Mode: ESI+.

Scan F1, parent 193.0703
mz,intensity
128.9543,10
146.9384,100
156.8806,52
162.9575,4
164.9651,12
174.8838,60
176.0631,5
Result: Ion formula probably C7H13O6+. This scan alone may not settle the call. Much of the strong signal is not assigned to this ion. The spectrum may be mixed. It comes off at 16.1 min. CE 35.

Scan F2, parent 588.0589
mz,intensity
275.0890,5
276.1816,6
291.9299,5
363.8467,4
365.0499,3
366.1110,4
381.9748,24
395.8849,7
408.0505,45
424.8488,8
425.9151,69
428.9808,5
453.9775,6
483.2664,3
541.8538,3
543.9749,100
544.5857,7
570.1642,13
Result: Likely inorganic or metal-containing ion. It comes off at 16.1 min. CE 35.

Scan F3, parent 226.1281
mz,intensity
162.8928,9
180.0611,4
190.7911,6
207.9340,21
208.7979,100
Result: Ion formula probably C8H20NO6+. This scan alone may not settle the call. Much of the strong signal is not assigned to this ion. It comes off at 16.1 min. CE 35.

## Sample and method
Listed for the study as a whole: Petroselinum crispum, blank sample
Acquired on: LTQ-FT (Thermo Fisher Scientific)
This injection: treatment: greenhouse grown, 34S labeled; tissue: shoot; organism: Petroselinum crispum; cultivar: Paramount
Study: LC-MS analysis of parsley
Repository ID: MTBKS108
